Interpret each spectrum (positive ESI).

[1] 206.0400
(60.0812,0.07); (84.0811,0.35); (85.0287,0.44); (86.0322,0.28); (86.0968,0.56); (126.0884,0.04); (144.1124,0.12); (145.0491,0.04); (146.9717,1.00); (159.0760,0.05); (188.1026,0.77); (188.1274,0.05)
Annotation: Formula: undetermined. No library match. RT 1.5 min.

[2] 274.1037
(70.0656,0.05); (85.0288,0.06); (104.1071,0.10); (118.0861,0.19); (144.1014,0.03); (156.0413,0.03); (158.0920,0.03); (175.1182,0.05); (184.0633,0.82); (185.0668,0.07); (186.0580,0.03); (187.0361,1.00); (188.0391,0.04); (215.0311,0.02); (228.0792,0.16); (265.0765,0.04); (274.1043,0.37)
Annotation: Tentative composition C13H17NNaO4+. This scan alone may not settle the call. Confidence 0.75. RT 1.6 min.
Annotated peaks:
70.0656 = C4H8N+
85.0288 = C4H5O2+
104.1071 = C5H14NO+
118.0861 = C5H12NO2+
187.0361 = C9H8NaO3+ (loss of C4H9NO)
274.1043 = C13H17NNaO4+ (precursor)
Ranked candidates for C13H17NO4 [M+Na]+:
2-hydroxy-3-methoxy-5-(morpholin-4-ylmethyl)benzaldehyde, COc1cc(CN2CCOCC2)cc(C=O)c1O, p=14%
methyl 2-hydroxy-5-(morpholin-4-ylmethyl)benzoate, COC(=O)c1cc(CN2CCOCC2)ccc1O, p=3%
none of these, p=83%

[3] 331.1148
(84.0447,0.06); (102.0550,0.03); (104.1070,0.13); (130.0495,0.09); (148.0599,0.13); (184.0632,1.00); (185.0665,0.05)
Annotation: Small ions: 130.0495 C5H8NO3+, 104.1070 C5H14NO+, 84.0447 C4H6NO+. Formula: undetermined. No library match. RT 1.5 min.

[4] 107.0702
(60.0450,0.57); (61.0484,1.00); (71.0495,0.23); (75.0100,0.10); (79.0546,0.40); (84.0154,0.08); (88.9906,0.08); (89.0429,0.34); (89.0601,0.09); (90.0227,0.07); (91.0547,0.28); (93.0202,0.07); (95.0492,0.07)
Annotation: Composition C4H11O3+; not identified further. This scan alone may not settle the call. Some main peaks are unassigned, so the spectrum may be mixed. RT 1.6 min.

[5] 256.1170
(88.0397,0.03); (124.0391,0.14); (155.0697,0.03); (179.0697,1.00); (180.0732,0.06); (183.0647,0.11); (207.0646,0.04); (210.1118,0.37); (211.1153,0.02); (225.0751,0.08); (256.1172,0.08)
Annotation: [M+H]+ of C12H17NO5; best candidate, uncertain: CNC(Cc1cc(OC)c(O)c(OC)c1)C(=O)O. Likely class: Carboxylic acids and derivatives. Confidence 0.64. RT 1.6 min.
Annotated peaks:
124.0391 = C6H6NO2+
179.0697 = C10H11O3+ (loss of C2H7NO2)
183.0647 = C9H11O4+ (loss of C3H7NO)
210.1118 = C11H16NO3+ (loss of CH2O2)
225.0751 = C11H13O5+ (loss of CH5N)
256.1172 = C12H18NO5+ (precursor)
Ranked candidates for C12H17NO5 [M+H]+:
CNC(Cc1cc(OC)c(O)c(OC)c1)C(=O)O, p=64%
none of these, p=36%

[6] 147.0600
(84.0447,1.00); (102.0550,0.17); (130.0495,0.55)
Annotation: Small ions: 84.0447 C4H6NO+. Commonly read as 84.0447 (glutamate or glutamine fragment), though other structures fit. Formula: undetermined. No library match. RT 1.5 min.

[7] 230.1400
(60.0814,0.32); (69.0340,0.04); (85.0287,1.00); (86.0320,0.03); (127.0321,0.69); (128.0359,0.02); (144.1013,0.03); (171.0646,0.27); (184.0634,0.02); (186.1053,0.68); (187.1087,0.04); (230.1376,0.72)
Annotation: Small ions: 85.0287 C4H5O2+, 60.0814 C3H10N+. Commonly read as 85.0287 (the acylcarnitine marker), though other structures fit. Formula: undetermined. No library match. RT 1.5 min.

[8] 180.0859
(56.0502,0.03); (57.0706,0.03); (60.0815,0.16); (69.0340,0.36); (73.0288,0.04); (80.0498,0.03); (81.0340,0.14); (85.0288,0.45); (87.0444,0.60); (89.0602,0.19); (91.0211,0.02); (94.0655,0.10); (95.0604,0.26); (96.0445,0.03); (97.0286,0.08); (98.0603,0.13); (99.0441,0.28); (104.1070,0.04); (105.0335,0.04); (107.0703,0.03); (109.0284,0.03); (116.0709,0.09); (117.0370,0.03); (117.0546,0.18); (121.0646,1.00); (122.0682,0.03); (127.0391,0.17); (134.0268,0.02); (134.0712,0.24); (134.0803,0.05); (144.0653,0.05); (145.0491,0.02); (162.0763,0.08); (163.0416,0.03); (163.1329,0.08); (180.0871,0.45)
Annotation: Composition C6H14NO5+; not identified further. Confidence 0.99. RT 1.5 min.
Annotated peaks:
60.0815 = C3H10N+
69.0340 = C4H5O+
73.0288 = C3H5O2+
81.0340 = C5H5O+ (loss of CH9NO4)
85.0288 = C4H5O2+ (loss of C2H9NO3)
87.0444 = C4H7O2+ (loss of C2H7NO3)
89.0602 = C4H9O2+ (loss of C2H5NO3)
97.0286 = C5H5O2+ (loss of CH9NO3)
98.0603 = C5H8NO+ (loss of CH6O4)
99.0441 = C5H7O2+ (loss of CH7NO3)
116.0709 = C5H10NO2+ (loss of CH2O2 + H2O)
117.0546 = C5H9O3+ (loss of CH5NO2)
127.0391 = C6H7O3+ (loss of 2 H2O + NH3)
134.0803 = C5H12NO3+ (loss of CH2O2)
144.0653 = C6H10NO3+ (loss of 2 H2O)
162.0763 = C6H12NO4+ (loss of H2O)
180.0871 = C6H14NO5+ (precursor)

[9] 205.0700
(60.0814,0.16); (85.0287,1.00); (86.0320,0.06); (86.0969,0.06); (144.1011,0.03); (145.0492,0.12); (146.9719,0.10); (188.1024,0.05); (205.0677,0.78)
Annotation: Neutral losses: C2H4O2 to 145.0492. Small ions: 85.0287 C4H5O2+. Commonly read as 85.0287 (the acylcarnitine marker), though other structures fit. Formula: undetermined. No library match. RT 1.5 min.

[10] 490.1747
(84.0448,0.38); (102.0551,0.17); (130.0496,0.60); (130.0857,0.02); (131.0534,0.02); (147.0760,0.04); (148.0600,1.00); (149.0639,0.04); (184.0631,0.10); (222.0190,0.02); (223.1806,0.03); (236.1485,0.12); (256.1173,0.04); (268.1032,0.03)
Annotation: Reads as magnesium adduct ion (MgC17H30N4O11+). Confidence 0.56. RT 1.6 min.

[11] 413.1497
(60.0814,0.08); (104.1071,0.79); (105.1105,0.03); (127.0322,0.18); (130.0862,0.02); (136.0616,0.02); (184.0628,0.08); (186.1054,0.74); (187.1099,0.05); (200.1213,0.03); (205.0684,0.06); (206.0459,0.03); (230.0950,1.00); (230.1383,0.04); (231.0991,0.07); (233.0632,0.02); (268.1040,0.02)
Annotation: Small ions: 104.1071 C5H14NO+, 60.0814 C3H10N+. Commonly read as 104.1071 (choline), though other structures fit. Formula: undetermined. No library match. RT 1.6 min.

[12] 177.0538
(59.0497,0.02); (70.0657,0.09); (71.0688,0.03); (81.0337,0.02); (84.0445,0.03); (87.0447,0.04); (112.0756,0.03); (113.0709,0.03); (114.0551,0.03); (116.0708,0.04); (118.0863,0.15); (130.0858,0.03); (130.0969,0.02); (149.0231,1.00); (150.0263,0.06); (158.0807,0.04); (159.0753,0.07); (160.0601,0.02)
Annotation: [M+H-H2O]+ of C10H10O4; best candidate, uncertain: Monoethyl phthalate, CCOC(=O)c1ccccc1C(=O)O. This scan alone may not settle the call. Confidence 0.63. RT 1.5 min.
Annotated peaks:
149.0231 = C8H5O3+ (loss of C2H4)
Ranked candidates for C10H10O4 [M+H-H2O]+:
Monoethyl phthalate, CCOC(=O)c1ccccc1C(=O)O, p=63%
none of these, p=37%

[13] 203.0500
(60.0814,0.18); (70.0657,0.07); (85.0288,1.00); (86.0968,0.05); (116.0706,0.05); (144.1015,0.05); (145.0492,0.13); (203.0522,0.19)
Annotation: Small ions: 116.0706 C5H10NO2+, 85.0288 C4H5O2+, 70.0657 C4H8N+, 60.0814 C3H10N+. Commonly read as 85.0288 (the acylcarnitine marker), though other structures fit. Formula: undetermined. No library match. RT 1.5 min.

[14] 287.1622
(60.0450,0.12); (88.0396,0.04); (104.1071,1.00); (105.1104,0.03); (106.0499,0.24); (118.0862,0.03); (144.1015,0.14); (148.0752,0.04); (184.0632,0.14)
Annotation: Small ions: 106.0499 C3H8NO3+, 104.1071 C5H14NO+, 60.0450 C2H6NO+. Commonly read as 104.1071 (choline), though other structures fit. Formula: undetermined. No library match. RT 1.5 min.

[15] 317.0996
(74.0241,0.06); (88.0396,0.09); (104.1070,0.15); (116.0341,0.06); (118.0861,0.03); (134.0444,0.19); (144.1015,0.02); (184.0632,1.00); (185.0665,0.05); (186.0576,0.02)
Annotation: Small ions: 116.0341 C4H6NO3+, 104.1070 C5H14NO+, 88.0396 C3H6NO2+, 74.0241 C2H4NO2+. Formula: undetermined. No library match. RT 1.5 min.

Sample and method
The study covers: Bacteria, Fungi
Instrument: Q Exactive Plus
Material: building material coupon swab
Setting: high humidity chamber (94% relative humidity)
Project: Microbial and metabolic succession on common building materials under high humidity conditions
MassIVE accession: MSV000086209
